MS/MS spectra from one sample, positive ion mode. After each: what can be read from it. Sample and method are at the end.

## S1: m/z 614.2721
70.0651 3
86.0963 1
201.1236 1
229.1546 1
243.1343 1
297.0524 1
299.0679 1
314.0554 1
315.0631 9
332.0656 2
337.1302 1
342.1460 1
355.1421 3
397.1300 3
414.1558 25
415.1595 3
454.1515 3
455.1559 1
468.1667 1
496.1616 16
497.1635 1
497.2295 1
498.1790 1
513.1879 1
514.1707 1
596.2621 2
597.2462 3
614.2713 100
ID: Mass differences fit NH3 to 597.2462. By mass alone: 86.0963 C5H12N+, 70.0651 C4H8N+. No formula scored well. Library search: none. Retention time: 4.7 min.

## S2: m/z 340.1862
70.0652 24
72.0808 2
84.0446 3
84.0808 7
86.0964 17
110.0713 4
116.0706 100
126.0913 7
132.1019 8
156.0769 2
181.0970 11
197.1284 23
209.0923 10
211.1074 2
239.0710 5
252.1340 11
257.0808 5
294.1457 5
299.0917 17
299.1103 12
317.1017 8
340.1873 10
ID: [M+H]+ of C16H25N3O5; a weak lead is CCC(C)C(NC(=O)C1CCC(=O)N1)C(=O)N1CCCC1C(=O)O or something close to it. Retention time: 4.8 min.
Annotated peaks: 70.0652 C4H8N+; 84.0808 C5H10N+; 86.0964 C5H12N+; 116.0706 C5H10NO2+; 126.0913 C7H12NO+; 132.1019 C6H14NO2+; 181.0970 C9H13N2O2+; 197.1284 C10H17N2O2+; 209.0923 C10H13N2O3+; 252.1340 C12H18N3O3+; 340.1873 C16H26N3O5+ (precursor)
Chance of each structure for C16H25N3O5 [M+H]+: CCC(C)C(NC(=O)C1CCC(=O)N1)C(=O)N1CCCC1C(=O)O, p=54%; CC(C)CC(NC(=O)C1CCC(=O)N1)C(=O)N1CCCC1C(=O)O, p=11%; none of these, p=35%

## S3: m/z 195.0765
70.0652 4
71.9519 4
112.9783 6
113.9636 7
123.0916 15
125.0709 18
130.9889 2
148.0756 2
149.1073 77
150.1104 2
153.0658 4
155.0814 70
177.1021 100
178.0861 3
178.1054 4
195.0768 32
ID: Tentative composition C9H11N2O3+. This spectrum alone may not be enough to confirm it. Retention time: 4.8 min.

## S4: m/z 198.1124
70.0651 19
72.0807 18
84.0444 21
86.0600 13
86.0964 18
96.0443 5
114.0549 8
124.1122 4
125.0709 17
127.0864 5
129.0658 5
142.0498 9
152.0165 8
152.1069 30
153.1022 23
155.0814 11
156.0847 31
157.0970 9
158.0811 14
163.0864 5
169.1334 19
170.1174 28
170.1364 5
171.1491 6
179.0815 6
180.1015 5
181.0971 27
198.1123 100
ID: The ion is C10H16NO3+. Retention time: 4.8 min.
Annotated peaks: 70.0651 C4H8N+; 72.0807 C4H10N+; 84.0444 C4H6NO+; 86.0600 C4H8NO+; 86.0964 C5H12N+; 96.0443 C5H6NO+; 114.0549 C5H8NO2+; 124.1122 C8H14N+; 142.0498 C6H8NO3+; 152.1069 C9H14NO+; 158.0811 C7H12NO3+; 170.1174 C9H16NO2+; 180.1015 C10H14NO2+; 198.1123 C10H16NO3+ (precursor)

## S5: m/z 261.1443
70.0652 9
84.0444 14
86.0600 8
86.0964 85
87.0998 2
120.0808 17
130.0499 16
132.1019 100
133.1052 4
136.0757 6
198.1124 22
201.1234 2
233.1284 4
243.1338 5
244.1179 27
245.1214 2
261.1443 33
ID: [M+H]+ of C11H20N2O5; a weak lead is 2-[[(4S)-4-amino-4-carboxybutanoyl]amino]hexanoic acid, CCCCC(NC(=O)CCC(N)C(=O)O)C(=O)O or something close to it. Class: Carboxylic acids and derivatives. Retention time: 5.0 min.
Annotated peaks: 70.0652 C4H8N+; 84.0444 C4H6NO+; 86.0600 C4H8NO+; 86.0964 C5H12N+; 120.0808 C8H10N+; 130.0499 C5H8NO3+; 132.1019 C6H14NO2+; 136.0757 C8H10NO+; 198.1124 C10H16NO3+; 243.1338 C11H19N2O4+; 244.1179 C11H18NO5+; 261.1443 C11H21N2O5+ (precursor)
Chance of each structure for C11H20N2O5 [M+H]+: gamma-Glutamylleucine, CC(C)CC(NC(=O)CCC(N)C(=O)O)C(=O)O, p=30%; gamma-Glu-Ile, CCC(C)C(NC(=O)CCC(N)C(=O)O)C(=O)O, p=15%; 2-[[(4S)-4-amino-4-carboxybutanoyl]amino]hexanoic acid, CCCCC(NC(=O)CCC(N)C(=O)O)C(=O)O, p=8%; none of these, p=47%

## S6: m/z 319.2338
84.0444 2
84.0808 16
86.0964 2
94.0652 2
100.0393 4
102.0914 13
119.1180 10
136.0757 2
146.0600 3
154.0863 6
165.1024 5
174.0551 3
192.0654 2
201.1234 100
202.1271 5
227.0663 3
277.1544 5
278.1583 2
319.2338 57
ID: Ion C14H31N4O4+, likely [M+H]+ of C14H30N4O4; structure open. Retention time: 5.0 min.
Annotated peaks: 84.0808 C5H10N+; 102.0914 C5H12NO+; 119.1180 C5H15N2O+; 154.0863 C8H12NO2+; 165.1024 C9H13N2O+; 201.1234 C9H17N2O3+; 319.2338 C14H31N4O4+ (precursor)
Chance of each structure for C14H30N4O4 [M+H]+: NCCCCCN(O)C(=O)CCC(=O)NCCCCCNO (in silico), p=17%; NCCCCCN(O)C(=O)CCC(=O)N(O)CCCCCN (in silico), p=4%; none of these, p=79%

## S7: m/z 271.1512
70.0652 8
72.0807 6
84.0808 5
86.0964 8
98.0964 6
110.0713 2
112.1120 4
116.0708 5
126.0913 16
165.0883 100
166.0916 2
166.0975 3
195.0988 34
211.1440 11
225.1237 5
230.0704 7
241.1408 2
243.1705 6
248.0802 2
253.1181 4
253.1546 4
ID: Tentative composition C10H19N6O3+. This spectrum alone may not be enough to confirm it. Retention time: 5.1 min.
Annotated peaks: 70.0652 C4H8N+; 72.0807 C4H10N+; 84.0808 C5H10N+; 86.0964 C5H12N+; 98.0964 C6H12N+; 112.1120 C7H14N+; 116.0708 C5H10NO2+; 126.0913 C7H12NO+; 165.0883 C6H9N6+; 195.0988 C7H11N6O+

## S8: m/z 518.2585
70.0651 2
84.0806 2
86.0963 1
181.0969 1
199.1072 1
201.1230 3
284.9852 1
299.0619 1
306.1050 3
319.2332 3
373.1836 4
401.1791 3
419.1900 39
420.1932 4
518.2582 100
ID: Ion C23H37N5NaO7+, likely [M+Na]+ of C23H37N5O7; structure open. Retention time: 5.1 min.
Annotated peaks: 70.0651 C4H8N+; 84.0806 C5H10N+; 201.1230 C9H17N2O3+; 319.2332 C14H31N4O4+; 373.1836 C17H26N4NaO4+; 401.1791 C18H26N4NaO5+; 419.1900 C18H28N4NaO6+; 518.2582 C23H37N5NaO7+ (precursor)
Chance of each structure for C23H37N5O7 [M+Na]+: CC(C)CC(NC(=O)C1CCCN1C(=O)CNC(=O)C1CCC(=O)N1)C(=O)NC(C(=O)O)C(C)C (in silico), p=6%; CCC(C)C(NC(=O)C1CCCN1C(=O)CNC(=O)C1CCC(=O)N1)C(=O)NC(C(=O)O)C(C)C (in silico), p=6%; none of these, p=88%

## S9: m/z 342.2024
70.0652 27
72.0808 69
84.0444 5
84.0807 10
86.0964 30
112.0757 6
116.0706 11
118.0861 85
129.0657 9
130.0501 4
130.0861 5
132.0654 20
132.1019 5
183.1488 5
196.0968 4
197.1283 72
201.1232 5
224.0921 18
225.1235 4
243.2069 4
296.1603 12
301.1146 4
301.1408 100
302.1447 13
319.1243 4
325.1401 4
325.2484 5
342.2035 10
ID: Tentative composition C16H28N3O5+. This spectrum alone may not be enough to confirm it. Retention time: 5.3 min.
Annotated peaks: 70.0652 C4H8N+; 72.0808 C4H10N+; 84.0444 C4H6NO+; 84.0807 C5H10N+; 86.0964 C5H12N+; 112.0757 C6H10NO+; 116.0706 C5H10NO2+; 118.0861 C5H12NO2+; 129.0657 C5H9N2O2+; 130.0501 C5H8NO3+; 130.0861 C6H12NO2+; 132.0654 C5H10NO3+; 132.1019 C6H14NO2+; 183.1488 C10H19N2O+; 196.0968 C10H14NO3+; 197.1283 C10H17N2O2+; 201.1232 C9H17N2O3+; 224.0921 C11H14NO4+; 225.1235 C11H17N2O3+; 243.2069 C13H27N2O2+; 296.1603 C14H22N3O4+; 342.2035 C16H28N3O5+ (precursor)

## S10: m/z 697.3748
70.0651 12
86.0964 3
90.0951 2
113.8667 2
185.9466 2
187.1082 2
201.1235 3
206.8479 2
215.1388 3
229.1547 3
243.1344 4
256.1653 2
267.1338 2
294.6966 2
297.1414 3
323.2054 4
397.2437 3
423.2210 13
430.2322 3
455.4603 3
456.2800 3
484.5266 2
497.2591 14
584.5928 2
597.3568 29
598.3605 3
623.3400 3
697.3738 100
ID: Tentative composition C30H54N6NaO11+. Retention time: 5.3 min.
Annotated peaks: 70.0651 C4H8N+; 86.0964 C5H12N+; 187.1082 C8H15N2O3+; 201.1235 C9H17N2O3+; 215.1388 C10H19N2O3+; 229.1547 C11H21N2O3+; 256.1653 C12H22N3O3+; 267.1338 C13H19N2O4+; 297.1414 C12H22N2NaO5+; 597.3568 C26H50N6NaO8+; 623.3400 C29H47N6O9+; 697.3738 C30H54N6NaO11+ (precursor)
Chance of each structure for C30H54N6O11 [M+Na]+: Fulvivirgamide B3, CCC(=O)NCCCCCN(O)C(=O)CCC(=O)NCCCCCN(O)C(=O)CCC(=O)NCCCCCN(O)C(=O)CCC(=O)O, p=21%; CC(=O)NCCCCCN(O)C(=O)CCC(=O)NCCCCCCN(O)C(=O)CCC(=O)NCCCCCN(O)C(=O)CCC(=O)O (in silico), p=4%; none of these, p=75%

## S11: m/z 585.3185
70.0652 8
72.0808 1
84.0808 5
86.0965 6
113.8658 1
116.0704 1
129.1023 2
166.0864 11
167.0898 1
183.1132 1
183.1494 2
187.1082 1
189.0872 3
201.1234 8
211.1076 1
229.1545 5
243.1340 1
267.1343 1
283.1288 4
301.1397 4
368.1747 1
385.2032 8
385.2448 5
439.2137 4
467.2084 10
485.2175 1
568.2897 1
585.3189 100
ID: Tentative composition C33H41N6O4+. Retention time: 5.3 min.
Annotated peaks: 70.0652 C4H8N+; 72.0808 C4H10N+; 84.0808 C5H10N+; 86.0965 C5H12N+; 116.0704 C5H10NO2+; 129.1023 C6H13N2O+; 166.0864 C9H12NO2+; 183.1132 C9H15N2O2+; 183.1494 C10H19N2O+; 187.1082 C8H15N2O3+; 189.0872 C7H13N2O4+; 201.1234 C9H17N2O3+; 211.1076 C10H15N2O3+; 229.1545 C11H21N2O3+; 243.1340 C11H19N2O4+; 301.1397 C14H17N6O2+; 368.1747 C24H22N3O+; 439.2137 C27H27N4O2+; 467.2084 C28H27N4O3+; 485.2175 C28H29N4O4+; 585.3189 C33H41N6O4+ (precursor)

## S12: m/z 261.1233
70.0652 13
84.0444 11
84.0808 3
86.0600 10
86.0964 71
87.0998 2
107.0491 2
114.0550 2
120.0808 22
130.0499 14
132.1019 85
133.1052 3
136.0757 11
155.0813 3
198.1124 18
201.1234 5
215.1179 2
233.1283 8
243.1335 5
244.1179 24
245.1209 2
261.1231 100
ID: The ion is C14H17N2O3+. Class: Carboxylic acids and derivatives. Retention time: 5.3 min.
Annotated peaks: 70.0652 C4H8N+; 84.0444 C4H6NO+; 86.0600 C4H8NO+; 86.0964 C5H12N+; 120.0808 C8H10N+; 130.0499 C5H8NO3+; 136.0757 C8H10NO+; 233.1283 C13H17N2O2+; 261.1231 C14H17N2O3+ (precursor)

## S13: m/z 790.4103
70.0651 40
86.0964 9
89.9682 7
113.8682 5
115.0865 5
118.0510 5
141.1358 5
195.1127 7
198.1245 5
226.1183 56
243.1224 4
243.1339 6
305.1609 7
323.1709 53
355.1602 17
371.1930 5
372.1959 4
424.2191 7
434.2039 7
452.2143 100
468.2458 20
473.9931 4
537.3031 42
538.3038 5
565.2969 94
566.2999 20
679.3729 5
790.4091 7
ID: By mass alone: 86.0964 C5H12N+, 70.0651 C4H8N+. Often a marker: 70.0651 (proline immonium); isomers are possible. No formula scored well. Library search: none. Retention time: 5.3 min.

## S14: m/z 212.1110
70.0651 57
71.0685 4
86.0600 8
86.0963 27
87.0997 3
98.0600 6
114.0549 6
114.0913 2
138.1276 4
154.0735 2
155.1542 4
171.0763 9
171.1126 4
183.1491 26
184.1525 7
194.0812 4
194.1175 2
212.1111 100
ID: Ion C10H15N2O3+, likely [M+H]+ of C10H14N2O3; structure open. Class: Carboxylic acids and derivatives. What was isolated is the M+1 isotope of that ion. Retention time: 5.4 min.

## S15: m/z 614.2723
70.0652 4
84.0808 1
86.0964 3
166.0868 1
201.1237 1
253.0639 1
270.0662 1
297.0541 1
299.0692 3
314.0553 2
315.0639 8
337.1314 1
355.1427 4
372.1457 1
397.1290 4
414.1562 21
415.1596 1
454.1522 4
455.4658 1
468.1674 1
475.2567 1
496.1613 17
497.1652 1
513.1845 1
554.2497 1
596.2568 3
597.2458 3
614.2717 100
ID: Mass differences fit NH3 to 597.2458. By mass alone: 86.0964 C5H12N+, 70.0652 C4H8N+. Often a marker: 70.0652 (proline immonium); isomers are possible. No formula scored well. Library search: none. Retention time: 5.4 min.

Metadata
Organism: Micromonospora chokoriensis
MS platform: Q Exactive
Medium: A1 agar
Extract: Bligh and Dyer extraction, lower layer, methanol reconstituted
Method: Q Exactive
Project: Micromonospora DesFerrioxamines
